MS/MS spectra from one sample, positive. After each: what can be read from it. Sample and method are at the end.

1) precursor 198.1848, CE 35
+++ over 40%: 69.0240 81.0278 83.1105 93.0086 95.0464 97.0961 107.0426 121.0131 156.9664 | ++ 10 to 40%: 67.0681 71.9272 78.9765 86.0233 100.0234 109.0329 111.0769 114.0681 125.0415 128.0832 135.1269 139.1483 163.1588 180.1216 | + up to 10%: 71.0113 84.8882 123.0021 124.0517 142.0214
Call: Best ion formula, uncertain: C12H24NO+. Some main peaks are unassigned, so the spectrum may be mixed. RT 2041 s.

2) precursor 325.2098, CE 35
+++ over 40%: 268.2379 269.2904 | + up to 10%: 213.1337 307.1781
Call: Best ion formula, uncertain: C20H26N3O+. What was isolated is the M+1 isotope of that ion. RT 2061 s.

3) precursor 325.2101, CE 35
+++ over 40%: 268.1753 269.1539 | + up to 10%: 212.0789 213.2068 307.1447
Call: Best ion formula, uncertain: C20H26N3O+. What was isolated is the M+1 isotope of that ion. RT 2064 s.

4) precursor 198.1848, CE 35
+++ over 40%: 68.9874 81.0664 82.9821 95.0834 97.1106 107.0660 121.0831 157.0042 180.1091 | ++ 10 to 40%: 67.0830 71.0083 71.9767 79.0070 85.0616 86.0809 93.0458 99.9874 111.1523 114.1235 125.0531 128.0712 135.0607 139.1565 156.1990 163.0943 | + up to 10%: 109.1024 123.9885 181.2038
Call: Not annotated. The spectrum may be mixed. RT 2068 s.

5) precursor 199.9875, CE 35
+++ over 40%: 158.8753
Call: Reads as inorganic or metal-containing ion. This scan alone may not settle the call. RT 2070 s.

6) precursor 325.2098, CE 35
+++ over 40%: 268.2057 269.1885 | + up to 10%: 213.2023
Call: Best ion formula, uncertain: C20H26N3O+. What was isolated is the M+1 isotope of that ion. RT 2087 s.

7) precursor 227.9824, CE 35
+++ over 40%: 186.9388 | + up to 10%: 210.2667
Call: Reads as inorganic or metal-containing ion. RT 2089 s.

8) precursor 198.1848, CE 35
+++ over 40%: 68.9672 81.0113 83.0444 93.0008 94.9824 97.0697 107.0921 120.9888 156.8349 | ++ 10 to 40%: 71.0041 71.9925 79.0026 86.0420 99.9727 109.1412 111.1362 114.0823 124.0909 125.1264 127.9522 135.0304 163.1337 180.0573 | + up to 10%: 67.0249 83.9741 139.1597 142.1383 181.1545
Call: Best ion formula, uncertain: C12H24NO+. Some main peaks are unassigned, so the spectrum may be mixed. The spectrum may be mixed. RT 2089 s.

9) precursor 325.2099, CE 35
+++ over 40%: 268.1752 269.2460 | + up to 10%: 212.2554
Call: Best ion formula, uncertain: C20H26N3O+. What was isolated is the M+1 isotope of that ion. RT 2090 s.

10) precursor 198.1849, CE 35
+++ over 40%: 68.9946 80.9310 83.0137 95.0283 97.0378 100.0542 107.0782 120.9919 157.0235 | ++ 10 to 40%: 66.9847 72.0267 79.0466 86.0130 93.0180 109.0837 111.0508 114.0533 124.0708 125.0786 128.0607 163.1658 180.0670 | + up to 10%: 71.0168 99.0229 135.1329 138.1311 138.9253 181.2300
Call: Best ion formula, uncertain: C12H24NO+. Some main peaks are unassigned, so the spectrum may be mixed. RT 2091 s.

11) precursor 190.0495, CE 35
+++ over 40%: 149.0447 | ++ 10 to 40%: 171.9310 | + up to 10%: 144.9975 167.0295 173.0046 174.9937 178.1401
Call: Best ion formula, uncertain: C10H8NO3+. Some main peaks are unassigned, so the spectrum may be mixed. RT 2106 s.

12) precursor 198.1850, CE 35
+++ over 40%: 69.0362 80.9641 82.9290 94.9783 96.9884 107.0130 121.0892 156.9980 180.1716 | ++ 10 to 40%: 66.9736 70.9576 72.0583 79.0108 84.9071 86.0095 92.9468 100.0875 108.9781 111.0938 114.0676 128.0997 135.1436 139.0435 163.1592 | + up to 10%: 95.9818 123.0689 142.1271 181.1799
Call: Best ion formula, uncertain: C12H24NO+. Some main peaks are unassigned, so the spectrum may be mixed. The spectrum may be mixed. RT 2117 s.

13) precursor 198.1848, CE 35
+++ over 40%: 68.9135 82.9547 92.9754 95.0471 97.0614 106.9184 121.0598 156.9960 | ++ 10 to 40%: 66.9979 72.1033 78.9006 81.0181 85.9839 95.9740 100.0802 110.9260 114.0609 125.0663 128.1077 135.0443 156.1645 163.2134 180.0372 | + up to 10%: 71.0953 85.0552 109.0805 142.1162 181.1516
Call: Best ion formula, uncertain: C12H24NO+. Some main peaks are unassigned, so the spectrum may be mixed. The spectrum may be mixed. RT 2119 s.

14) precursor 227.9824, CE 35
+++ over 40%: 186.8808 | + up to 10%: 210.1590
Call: Reads as inorganic or metal-containing ion. RT 2141 s.

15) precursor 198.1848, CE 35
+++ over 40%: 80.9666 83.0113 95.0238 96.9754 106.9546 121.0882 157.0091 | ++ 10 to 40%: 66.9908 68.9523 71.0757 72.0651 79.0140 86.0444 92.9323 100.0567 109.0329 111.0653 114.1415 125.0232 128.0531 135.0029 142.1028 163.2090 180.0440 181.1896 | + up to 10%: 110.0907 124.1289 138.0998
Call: Unknown. The spectrum may be mixed. RT 2141 s.

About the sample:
Mass spectrometer: LTQ-FT (Thermo Fisher Scientific)
This injection: blank injection
Dataset: LC-MS analysis of parsley
Accession: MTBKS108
